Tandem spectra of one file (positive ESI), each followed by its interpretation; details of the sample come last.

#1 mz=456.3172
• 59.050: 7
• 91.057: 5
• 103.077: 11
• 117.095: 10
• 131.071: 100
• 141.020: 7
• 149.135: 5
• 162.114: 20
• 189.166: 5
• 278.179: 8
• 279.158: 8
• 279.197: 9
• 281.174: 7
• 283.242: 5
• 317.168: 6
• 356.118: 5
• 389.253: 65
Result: Ion C21H46NO9+, likely [M+NH4]+ of C21H42O9; structure open. Elutes at 279 s.
Peak assignments: m/z 389.253 C20H37O7+ (CH9NO2 lost); m/z 189.166 C14H21+; m/z 162.114 C7H16NO3+; m/z 141.020 C6H5O4+; m/z 131.071 C6H11O3+; m/z 103.077 C5H11O2+; m/z 59.050 C3H7O+

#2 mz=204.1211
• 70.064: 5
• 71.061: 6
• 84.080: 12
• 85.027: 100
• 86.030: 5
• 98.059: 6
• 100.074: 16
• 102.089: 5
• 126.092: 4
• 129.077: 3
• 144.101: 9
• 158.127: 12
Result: By mass alone: 84.080 C5H10N+, 71.061 C3H7N2+. Elutes at 19 s.

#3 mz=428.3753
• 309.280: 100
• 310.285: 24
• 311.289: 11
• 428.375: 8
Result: [M]+ of C25H50NO4; a weak lead is CCCCCCCCC=CCCCCCCCC(=O)OCC[N+](C)(CCO)CCO or something close to it. Elutes at 423 s.
Chance of each structure for C25H50NO4 [M]+: 59% CCCCCCCCC=CCCCCCCCC(=O)OCC[N+](C)(CCO)CCO; 41% other
Peak assignments: m/z 428.375 precursor; m/z 309.280 C20H37O2+

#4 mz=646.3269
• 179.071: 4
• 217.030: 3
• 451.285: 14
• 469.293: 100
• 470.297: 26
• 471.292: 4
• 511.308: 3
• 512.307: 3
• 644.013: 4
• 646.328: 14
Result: Tentative formulas, best first: C34H48NO11+ 0.14. Elutes at 344 s.

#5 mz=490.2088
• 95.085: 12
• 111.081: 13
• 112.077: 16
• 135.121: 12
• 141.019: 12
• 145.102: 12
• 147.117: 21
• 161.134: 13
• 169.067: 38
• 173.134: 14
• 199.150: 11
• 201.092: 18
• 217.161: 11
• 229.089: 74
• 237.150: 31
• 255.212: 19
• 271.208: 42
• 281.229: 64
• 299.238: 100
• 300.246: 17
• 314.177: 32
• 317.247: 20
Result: Precursor loses C6H8O6 to 314.177. By mass alone: 161.134 C12H17+. Tentative formulas, best first: C25H32NO9+ 0.23. Elutes at 275 s.

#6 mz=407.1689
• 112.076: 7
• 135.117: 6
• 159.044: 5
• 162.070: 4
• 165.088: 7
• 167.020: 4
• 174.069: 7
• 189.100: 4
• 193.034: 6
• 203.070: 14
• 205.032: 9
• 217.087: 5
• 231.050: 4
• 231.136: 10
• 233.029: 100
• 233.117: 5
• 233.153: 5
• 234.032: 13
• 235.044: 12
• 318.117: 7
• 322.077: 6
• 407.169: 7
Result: Tentative formulas, best first: C16H27N2O10+ 0.18. Elutes at 225 s.

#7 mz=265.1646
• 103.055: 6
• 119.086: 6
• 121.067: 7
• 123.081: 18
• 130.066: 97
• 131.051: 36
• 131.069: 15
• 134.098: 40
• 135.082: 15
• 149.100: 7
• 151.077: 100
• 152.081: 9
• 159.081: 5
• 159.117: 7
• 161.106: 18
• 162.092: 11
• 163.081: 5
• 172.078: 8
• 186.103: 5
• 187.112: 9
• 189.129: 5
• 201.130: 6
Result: Ion formula C12H25O6+; adduct and structure open. Another ion of the same compound would help confirm this. Elutes at 200 s.

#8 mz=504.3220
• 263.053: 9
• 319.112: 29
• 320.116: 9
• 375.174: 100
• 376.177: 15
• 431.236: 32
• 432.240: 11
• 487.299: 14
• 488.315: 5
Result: [M+NH4]+ of C29H43O4P; best candidate, uncertain: CC(C)(C)c1cc2c(c(C(C)(C)C)c1)OP(=O)(O)Oc1c(cc(C(C)(C)C)cc1C(C)(C)C)C2. Elutes at 466 s.
Chance of each structure for C29H43O4P [M+NH4]+: 62% CC(C)(C)c1cc2c(c(C(C)(C)C)c1)OP(=O)(O)Oc1c(cc(C(C)(C)C)cc1C(C)(C)C)C2; 38% other
Peak assignments: m/z 487.299 C29H44O4P+ (NH3 lost); m/z 431.236 C25H36O4P+ (C4H11N lost); m/z 375.174 C21H28O4P+; m/z 319.112 C17H20O4P+

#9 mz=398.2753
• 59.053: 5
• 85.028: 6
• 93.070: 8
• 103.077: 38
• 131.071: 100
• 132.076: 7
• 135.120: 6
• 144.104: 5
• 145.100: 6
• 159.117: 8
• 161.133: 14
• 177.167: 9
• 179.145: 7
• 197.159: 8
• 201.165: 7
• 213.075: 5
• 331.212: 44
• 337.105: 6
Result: Ion C18H40NO8+, likely [M+NH4]+ of C18H36O8; structure open. Another ion of the same compound would help confirm this. Elutes at 256 s.
Peak assignments: m/z 331.212 C17H31O6+ (CH9NO2 lost); m/z 201.165 C15H21+; m/z 179.145 C12H19O+; m/z 177.167 C13H21+; m/z 161.133 C12H17+; m/z 159.117 C12H15+; m/z 131.071 C6H11O3+; m/z 103.077 C5H11O2+; m/z 93.070 C7H9+; m/z 85.028 C4H5O2+

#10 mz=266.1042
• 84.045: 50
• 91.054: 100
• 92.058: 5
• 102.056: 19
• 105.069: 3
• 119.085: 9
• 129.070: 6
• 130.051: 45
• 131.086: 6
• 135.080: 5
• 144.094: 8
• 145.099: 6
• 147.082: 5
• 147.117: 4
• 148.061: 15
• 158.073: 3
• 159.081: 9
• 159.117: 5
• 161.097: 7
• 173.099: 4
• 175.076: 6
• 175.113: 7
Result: Likely N-Phenylacetylglutamic acid, O=C(O)CCC(NC(=O)Cc1ccccc1)C(=O)O (C13H15NO5, [M+H]+). Class: Carboxylic acids and derivatives. Elutes at 165 s.
Chance of each structure for C13H15NO5 [M+H]+: 79% N-Phenylacetylglutamic acid, O=C(O)CCC(NC(=O)Cc1ccccc1)C(=O)O; 21% other
Peak assignments: m/z 175.113 C12H15O+ (CHNO4 lost); m/z 175.076 C11H11O2+ (C2H5NO3 lost); m/z 161.097 C11H13O+; m/z 159.117 C12H15+; m/z 159.081 C11H11O+; m/z 148.061 C5H10NO4+ (*NC(CCC(=O)O)C(=O)O); m/z 147.117 C11H15+; m/z 147.082 C10H11O+; m/z 135.080 C9H11O+; m/z 131.086 C10H11+; m/z 130.051 C5H8NO3+; m/z 129.070 C10H9+; m/z 119.085 C9H11+; m/z 102.056 C4H8NO2+; m/z 91.054 C7H7+ benzyl/tropylium; m/z 84.045 C4H6NO+

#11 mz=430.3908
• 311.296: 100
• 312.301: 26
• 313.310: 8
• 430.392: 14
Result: [M]+ of C25H52NO4; a weak lead is bis(2-hydroxyethyl)-methyl-(2-octadecanoyloxyethyl)azanium, CCCCCCCCCCCCCCCCCC(=O)OCC[N+](C)(CCO)CCO or something close to it. Elutes at 453 s.
Chance of each structure: 62% bis(2-hydroxyethyl)-methyl-(2-octadecanoyloxyethyl)azanium, CCCCCCCCCCCCCCCCCC(=O)OCC[N+](C)(CCO)CCO as [M]+; 4% 2-(2-prop-2-enoxyethoxy)ethyl octadecanoate, C=CCOCCOCCOC(=O)CCCCCCCCCCCCCCCCC as [M+NH4]+; 3% 2-[2-[2-(methylamino)ethoxy]ethoxy]ethyl octadecanoate, CCCCCCCCCCCCCCCCCC(=O)OCCOCCOCCNC as [M+H]+; 31% other
Peak assignments: m/z 430.392 precursor; m/z 313.310 C20H41O2+; m/z 311.296 C20H39O2+

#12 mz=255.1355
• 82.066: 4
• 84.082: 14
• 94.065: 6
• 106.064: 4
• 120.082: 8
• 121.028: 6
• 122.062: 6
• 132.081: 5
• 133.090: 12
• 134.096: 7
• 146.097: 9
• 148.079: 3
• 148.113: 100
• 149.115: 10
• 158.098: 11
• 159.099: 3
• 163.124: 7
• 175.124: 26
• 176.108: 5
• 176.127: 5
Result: Ion C12H19N2O4+, likely [M+H]+ of C12H18N2O4; structure open. Elutes at 45 s.
Chance of each structure for C12H18N2O4 [M+H]+: 30% pyrraline, NC(CCCCn1c(C=O)ccc1CO)C(=O)O; 70% other
Peak assignments: m/z 176.108 C11H14NO+ (CH5NO3 lost); m/z 175.124 C11H15N2+ (CH4O4 lost); m/z 163.124 C10H15N2+ (C2H4O4 lost); m/z 158.098 C11H12N+ (CH7NO4 lost); m/z 148.113 C10H14N+; m/z 146.097 C10H12N+; m/z 134.096 C9H12N+; m/z 132.081 C9H10N+; m/z 122.062 C7H8NO+; m/z 121.028 C7H5O2+; m/z 120.082 C8H10N+; m/z 106.064 C7H8N+; m/z 94.065 C6H8N+; m/z 84.082 C5H10N+; m/z 82.066 C5H8N+

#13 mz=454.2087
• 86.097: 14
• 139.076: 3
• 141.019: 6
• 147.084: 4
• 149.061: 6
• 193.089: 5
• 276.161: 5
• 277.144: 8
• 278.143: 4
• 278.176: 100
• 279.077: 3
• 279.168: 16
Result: Ion formula probably C22H32NO9+. Elutes at 210 s.
Peak assignments: m/z 278.176 C16H24NO3+; m/z 277.144 C16H21O4+; m/z 276.161 C16H22NO3+; m/z 193.089 C11H13O3+; m/z 149.061 C9H9O2+; m/z 141.019 C6H5O4+; m/z 86.097 C5H12N+

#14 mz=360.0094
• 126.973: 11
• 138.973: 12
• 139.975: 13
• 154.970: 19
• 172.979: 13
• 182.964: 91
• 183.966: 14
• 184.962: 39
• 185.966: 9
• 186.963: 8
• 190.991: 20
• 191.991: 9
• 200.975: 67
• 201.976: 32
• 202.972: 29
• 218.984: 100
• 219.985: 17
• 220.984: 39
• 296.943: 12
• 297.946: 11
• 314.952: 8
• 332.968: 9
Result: Reads as inorganic or metal-containing ion. Elutes at 11 s.

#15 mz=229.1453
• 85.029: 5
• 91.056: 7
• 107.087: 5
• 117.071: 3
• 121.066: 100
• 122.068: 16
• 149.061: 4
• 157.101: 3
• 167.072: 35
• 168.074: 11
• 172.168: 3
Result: Ion C12H21O4+, likely [M+H]+ of C12H20O4; structure open. Elutes at 219 s.
Peak assignments: m/z 167.072 C9H11O3+ (C3H10O lost); m/z 121.066 C8H9O+; m/z 107.087 C8H11+; m/z 91.056 C7H7+; m/z 85.029 C4H5O2+

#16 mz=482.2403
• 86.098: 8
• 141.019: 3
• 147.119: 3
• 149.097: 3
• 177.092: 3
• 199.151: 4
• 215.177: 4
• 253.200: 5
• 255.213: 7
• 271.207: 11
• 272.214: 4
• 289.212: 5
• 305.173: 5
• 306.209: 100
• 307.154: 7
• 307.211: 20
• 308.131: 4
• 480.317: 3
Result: Ion formula probably C24H36NO9+. Another ion of the same compound would help confirm this. Elutes at 267 s.
Peak assignments: m/z 307.154 C17H23O5+; m/z 306.209 C18H28NO3+; m/z 271.207 C19H27O+; m/z 255.213 C19H27+; m/z 86.098 C5H12N+

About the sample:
Species: Homo sapiens
MS platform: maXis
Method: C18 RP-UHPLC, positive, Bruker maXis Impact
Material: urine
Treatment: after probiotic supplement
Clinical group: pregnant
Data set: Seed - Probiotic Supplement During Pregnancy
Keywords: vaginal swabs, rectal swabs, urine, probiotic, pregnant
